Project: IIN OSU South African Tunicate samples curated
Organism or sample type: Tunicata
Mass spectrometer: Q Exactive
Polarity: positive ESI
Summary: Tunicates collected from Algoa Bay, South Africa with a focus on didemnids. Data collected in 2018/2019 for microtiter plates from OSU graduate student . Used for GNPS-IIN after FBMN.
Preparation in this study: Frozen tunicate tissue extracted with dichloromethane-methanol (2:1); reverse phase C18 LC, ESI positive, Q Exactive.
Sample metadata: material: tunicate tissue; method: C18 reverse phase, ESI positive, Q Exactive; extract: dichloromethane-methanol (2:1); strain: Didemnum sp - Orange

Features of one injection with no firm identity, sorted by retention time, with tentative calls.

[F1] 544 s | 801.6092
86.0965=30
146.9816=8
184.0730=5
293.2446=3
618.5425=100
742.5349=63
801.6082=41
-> Likely formula C42H87N2O8P ([M+Na]+, ion C42H87N2NaO8P+). Likely class: Sphingolipids. Estimated probability 0.84.
Fragment ions: 86.0965 C5H12N+; 146.9816 C2H5NaO4P+; 742.5349 C39H78NNaO8P+; 801.6082 precursor

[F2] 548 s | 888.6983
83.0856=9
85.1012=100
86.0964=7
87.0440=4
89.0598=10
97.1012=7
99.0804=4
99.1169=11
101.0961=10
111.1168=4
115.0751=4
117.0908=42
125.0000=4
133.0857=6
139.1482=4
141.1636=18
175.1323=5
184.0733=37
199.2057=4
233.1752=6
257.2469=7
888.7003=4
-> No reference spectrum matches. No formula scored well. Small ions: 141.1636 C10H21+, 101.0961 C6H13O+, 99.1169 C7H15+, 97.1012 C7H13+, 89.0598 C4H9O2+, 86.0964 C5H12N+, 85.1012 C6H13+, 83.0856 C6H11+.

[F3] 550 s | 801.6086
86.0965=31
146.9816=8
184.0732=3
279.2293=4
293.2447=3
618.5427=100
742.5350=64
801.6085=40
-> Likely formula C42H87N2O8P ([M+Na]+, ion C42H87N2NaO8P+). Likely class: Sphingolipids. Estimated probability 0.84.
Fragment ions: 86.0965 C5H12N+; 146.9816 C2H5NaO4P+; 742.5350 C39H78NNaO8P+; 801.6085 precursor

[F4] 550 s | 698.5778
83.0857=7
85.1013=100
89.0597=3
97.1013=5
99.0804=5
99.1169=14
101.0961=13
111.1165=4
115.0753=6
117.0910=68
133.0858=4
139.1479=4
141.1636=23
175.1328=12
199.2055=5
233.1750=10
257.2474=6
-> Likely formula C37H76O10 ([M+NH4]+, ion C37H80NO10+). Estimated probability 0.82.
Structure candidates for C37H76O10 [M+NH4]+, most likely first: CCCCCCCCCCOCC(C)OCC(C)OCC(C)OCC(C)OCC(C)OCC(C)OCC(C)OCC(C)OCC(C)O (in silico): 0.19; not listed: 0.81
Fragment ions: 83.0857 C6H11+; 85.1013 C6H13+; 97.1013 C7H13+; 99.0804 C6H11O+; 99.1169 C7H15+; 101.0961 C6H13O+; 115.0753 C6H11O2+; 117.0910 C6H13O2+; 141.1636 C10H21+; 175.1328 C9H19O3+; 199.2055 C13H27O+; 233.1750 C12H25O4+; 257.2474 C16H33O2+

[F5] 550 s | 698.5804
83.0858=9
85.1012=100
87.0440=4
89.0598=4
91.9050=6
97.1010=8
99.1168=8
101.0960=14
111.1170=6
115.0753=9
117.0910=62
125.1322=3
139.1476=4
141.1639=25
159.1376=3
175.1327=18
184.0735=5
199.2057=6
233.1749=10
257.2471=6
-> Likely formula C37H76O10 ([M+NH4]+, ion C37H80NO10+). Estimated probability 0.82.
Structure candidates for C37H76O10 [M+NH4]+, most likely first: CCCCCCCCCCOCC(C)OCC(C)OCC(C)OCC(C)OCC(C)OCC(C)OCC(C)OCC(C)OCC(C)O (in silico): 0.19; not listed: 0.81
Fragment ions: 83.0858 C6H11+; 85.1012 C6H13+; 97.1010 C7H13+; 99.1168 C7H15+; 101.0960 C6H13O+; 111.1170 C8H15+; 115.0753 C6H11O2+; 117.0910 C6H13O2+; 141.1639 C10H21+; 175.1327 C9H19O3+; 199.2057 C13H27O+; 233.1749 C12H25O4+; 257.2471 C16H33O2+

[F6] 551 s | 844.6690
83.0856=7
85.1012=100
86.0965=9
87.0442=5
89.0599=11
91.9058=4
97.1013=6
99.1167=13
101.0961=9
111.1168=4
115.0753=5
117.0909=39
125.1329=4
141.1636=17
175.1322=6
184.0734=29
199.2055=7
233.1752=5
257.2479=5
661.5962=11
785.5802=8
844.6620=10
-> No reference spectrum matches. No formula scored well. Small ions: 141.1636 C10H21+, 117.0909 C6H13O2+, 115.0753 C6H11O2+, 101.0961 C6H13O+, 99.1167 C7H15+, 97.1013 C7H13+, 89.0599 C4H9O2+, 87.0442 C4H7O2+, 86.0965 C5H12N+, 85.1012 C6H13+, 83.0856 C6H11+.

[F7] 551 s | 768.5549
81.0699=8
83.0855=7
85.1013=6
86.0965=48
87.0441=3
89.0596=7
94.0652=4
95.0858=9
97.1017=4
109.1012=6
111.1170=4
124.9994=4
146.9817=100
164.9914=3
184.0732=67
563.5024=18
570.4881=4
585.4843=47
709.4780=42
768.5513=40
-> The ion is C43H79NO8P+. Likely class: Glycerophospholipids. Estimated probability 0.95.
Fragment ions: 81.0699 C6H9+; 83.0855 C6H11+; 85.1013 C6H13+; 86.0965 C5H12N+; 95.0858 C7H11+; 109.1012 C8H13+; 124.9994 C2H6O4P+; 184.0732 C5H15NO4P+; 563.5024 C36H67O4+; 570.4881 C37H64NO3+; 709.4780 C40H70O8P+; 768.5513 precursor

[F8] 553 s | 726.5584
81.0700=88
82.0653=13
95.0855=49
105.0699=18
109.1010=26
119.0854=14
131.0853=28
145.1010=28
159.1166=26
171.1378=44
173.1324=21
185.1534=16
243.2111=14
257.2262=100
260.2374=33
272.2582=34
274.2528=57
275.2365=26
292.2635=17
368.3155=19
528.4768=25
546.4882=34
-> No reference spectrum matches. Ranked ion formulas (unconfirmed): C45H77NO4P+, score 0.33. Small ions: 173.1324 C13H17+, 159.1166 C12H15+, 145.1010 C11H13+, 131.0853 C10H11+, 119.0854 C9H11+, 109.1010 C8H13+, 105.0699 C8H9+, 95.0855 C7H11+, 82.0653 C5H8N+, 81.0700 C6H9+.

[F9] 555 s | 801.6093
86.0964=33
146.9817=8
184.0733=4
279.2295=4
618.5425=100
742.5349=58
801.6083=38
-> Likely formula C42H87N2O8P ([M+Na]+, ion C42H87N2NaO8P+). Likely class: Sphingolipids. Estimated probability 0.84.
Fragment ions: 86.0964 C5H12N+; 146.9817 C2H5NaO4P+; 279.2295 C16H32NaO2+; 742.5349 C39H78NNaO8P+; 801.6083 precursor

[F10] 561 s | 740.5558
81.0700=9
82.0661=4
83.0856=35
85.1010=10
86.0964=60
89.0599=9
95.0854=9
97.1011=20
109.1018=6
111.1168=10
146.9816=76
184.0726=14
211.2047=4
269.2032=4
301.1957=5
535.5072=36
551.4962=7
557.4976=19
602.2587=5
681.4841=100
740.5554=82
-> Likely formula C40H80NO7P ([M+Na]+, ion C40H80NNaO7P+). Likely class: Glycerophospholipids. Estimated probability 0.81.
Fragment ions: 81.0700 C6H9+; 83.0856 C6H11+; 85.1010 C6H13+; 86.0964 C5H12N+; 95.0854 C7H11+; 97.1011 C7H13+; 109.1018 C8H13+; 111.1168 C8H15+; 146.9816 C2H5NaO4P+; 211.2047 C14H27O+; 301.1957 C23H25+; 681.4841 C37H71NaO7P+; 740.5554 precursor

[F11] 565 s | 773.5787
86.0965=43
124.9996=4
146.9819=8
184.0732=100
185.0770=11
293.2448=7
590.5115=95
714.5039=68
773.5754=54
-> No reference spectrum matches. No formula scored well. Neutral losses: C3H9N to 714.5039. Small ions: 86.0965 C5H12N+.

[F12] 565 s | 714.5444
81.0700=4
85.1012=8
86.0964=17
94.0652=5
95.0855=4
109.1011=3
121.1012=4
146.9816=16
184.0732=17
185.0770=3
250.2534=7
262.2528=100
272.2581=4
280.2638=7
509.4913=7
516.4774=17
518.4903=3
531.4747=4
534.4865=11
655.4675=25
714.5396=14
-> Probably LPC 30:0, C38H78NO7P, as [M+Na]+. This scan alone may not settle the call. Estimated probability 0.82.
Fragment ions: 85.1012 C6H13+; 86.0964 C5H12N+; 94.0652 C6H8N+; 121.1012 C9H13+; 146.9816 C2H5NaO4P+; 250.2534 C17H32N+; 262.2528 C18H32N+; 272.2581 C16H34NO2+; 280.2638 C18H34NO+; 509.4913 C33H65O3+; 516.4774 C32H63NNaO2+; 655.4675 C35H69NaO7P+; 714.5396 precursor

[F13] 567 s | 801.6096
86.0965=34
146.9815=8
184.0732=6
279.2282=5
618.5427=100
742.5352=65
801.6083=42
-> Likely formula C42H87N2O8P ([M+Na]+, ion C42H87N2NaO8P+). Likely class: Sphingolipids. Estimated probability 0.84.
Fragment ions: 86.0965 C5H12N+; 146.9815 C2H5NaO4P+; 742.5352 C39H78NNaO8P+; 801.6083 precursor

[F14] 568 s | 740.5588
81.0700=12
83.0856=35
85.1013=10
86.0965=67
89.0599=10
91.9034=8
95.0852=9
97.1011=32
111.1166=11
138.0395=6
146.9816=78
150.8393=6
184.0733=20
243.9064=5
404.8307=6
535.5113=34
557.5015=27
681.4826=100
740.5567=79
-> Likely formula C40H80NO7P ([M+Na]+, ion C40H80NNaO7P+). Likely class: Glycerophospholipids. Estimated probability 0.80.
Fragment ions: 81.0700 C6H9+; 83.0856 C6H11+; 85.1013 C6H13+; 86.0965 C5H12N+; 95.0852 C7H11+; 97.1011 C7H13+; 111.1166 C8H15+; 146.9816 C2H5NaO4P+; 535.5113 C38H65N+•; 681.4826 C37H71NaO7P+; 740.5567 precursor

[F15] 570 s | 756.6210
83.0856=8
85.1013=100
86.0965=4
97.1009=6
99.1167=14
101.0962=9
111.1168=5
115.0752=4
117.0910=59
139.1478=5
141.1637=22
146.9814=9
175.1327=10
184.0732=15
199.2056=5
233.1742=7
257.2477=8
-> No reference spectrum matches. No formula scored well. Small ions: 141.1637 C10H21+, 117.0910 C6H13O2+, 101.0962 C6H13O+, 99.1167 C7H15+, 97.1009 C7H13+, 85.1013 C6H13+, 83.0856 C6H11+.

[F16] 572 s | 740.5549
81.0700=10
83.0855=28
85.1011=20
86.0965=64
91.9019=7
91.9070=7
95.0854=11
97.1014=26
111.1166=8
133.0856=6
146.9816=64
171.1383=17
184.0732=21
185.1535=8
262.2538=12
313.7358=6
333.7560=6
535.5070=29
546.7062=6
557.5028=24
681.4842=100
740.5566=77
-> Likely formula C40H80NO7P ([M+Na]+, ion C40H80NNaO7P+). Likely class: Glycerophospholipids. Estimated probability 0.78.
Fragment ions: 81.0700 C6H9+; 83.0855 C6H11+; 85.1011 C6H13+; 86.0965 C5H12N+; 95.0854 C7H11+; 97.1014 C7H13+; 111.1166 C8H15+; 146.9816 C2H5NaO4P+; 171.1383 C10H19O2+; 185.1535 C11H21O2+; 262.2538 C18H32N+; 681.4842 C37H71NaO7P+; 740.5566 precursor

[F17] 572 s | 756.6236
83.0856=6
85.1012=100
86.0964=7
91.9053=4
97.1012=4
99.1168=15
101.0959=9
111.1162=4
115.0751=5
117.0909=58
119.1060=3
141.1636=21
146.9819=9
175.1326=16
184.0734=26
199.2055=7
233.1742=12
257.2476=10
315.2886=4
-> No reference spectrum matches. No formula scored well. Small ions: 141.1636 C10H21+, 117.0909 C6H13O2+, 99.1168 C7H15+, 86.0964 C5H12N+, 85.1012 C6H13+, 83.0856 C6H11+.

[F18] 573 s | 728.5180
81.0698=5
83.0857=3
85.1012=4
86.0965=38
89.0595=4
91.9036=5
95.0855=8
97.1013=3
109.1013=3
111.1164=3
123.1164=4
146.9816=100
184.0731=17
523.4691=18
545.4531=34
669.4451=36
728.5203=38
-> Likely formula C38H76NO8P ([M+Na]+, ion C38H76NNaO8P+). Likely class: Glycerophospholipids. Estimated probability 0.73.
Fragment ions: 81.0698 C6H9+; 85.1012 C6H13+; 86.0965 C5H12N+; 95.0855 C7H11+; 146.9816 C2H5NaO4P+; 523.4691 C31H64NaO4+; 545.4531 C33H62NaO4+; 669.4451 C35H67NaO8P+; 728.5203 precursor

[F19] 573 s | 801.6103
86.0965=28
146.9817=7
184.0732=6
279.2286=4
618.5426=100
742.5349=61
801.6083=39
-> Likely formula C42H87N2O8P ([M+Na]+, ion C42H87N2NaO8P+). Likely class: Sphingolipids. Estimated probability 0.84.
Fragment ions: 86.0965 C5H12N+; 146.9817 C2H5NaO4P+; 742.5349 C39H78NNaO8P+; 801.6083 precursor

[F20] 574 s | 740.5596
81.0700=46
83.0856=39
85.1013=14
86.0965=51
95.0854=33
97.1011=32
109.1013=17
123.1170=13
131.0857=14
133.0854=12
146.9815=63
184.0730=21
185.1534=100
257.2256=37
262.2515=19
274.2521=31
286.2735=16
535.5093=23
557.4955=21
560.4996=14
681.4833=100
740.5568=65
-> Likely formula C40H80NO7P ([M+Na]+, ion C40H80NNaO7P+). Likely class: Glycerophospholipids. This scan alone may not settle the call. Estimated probability 0.74.
Fragment ions: 81.0700 C6H9+; 83.0856 C6H11+; 85.1013 C6H13+; 86.0965 C5H12N+; 95.0854 C7H11+; 97.1011 C7H13+; 109.1013 C8H13+; 123.1170 C9H15+; 131.0857 C10H11+; 146.9815 C2H5NaO4P+; 185.1534 C11H21O2+; 257.2256 C19H29+; 262.2515 C16H33NNa+; 274.2521 C19H32N+; 286.2735 C17H36NO2+; 535.5093 C35H67O3+; 560.4996 C34H67NNaO3+; 681.4833 C37H71NaO7P+; 740.5568 precursor

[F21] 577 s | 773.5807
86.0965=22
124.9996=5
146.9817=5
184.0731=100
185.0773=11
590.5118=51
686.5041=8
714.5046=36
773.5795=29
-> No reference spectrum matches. No formula scored well. Neutral losses: C3H9N to 714.5046. Small ions: 86.0965 C5H12N+.

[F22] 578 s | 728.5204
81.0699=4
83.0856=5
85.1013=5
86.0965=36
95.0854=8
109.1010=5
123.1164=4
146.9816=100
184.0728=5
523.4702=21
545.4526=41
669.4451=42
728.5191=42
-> Likely formula C38H76NO8P ([M+Na]+, ion C38H76NNaO8P+). Likely class: Glycerophospholipids. Estimated probability 0.73.
Fragment ions: 81.0699 C6H9+; 83.0856 C6H11+; 85.1013 C6H13+; 86.0965 C5H12N+; 95.0854 C7H11+; 109.1010 C8H13+; 146.9816 C2H5NaO4P+; 545.4526 C33H62NaO4+; 669.4451 C35H67NaO8P+; 728.5191 precursor
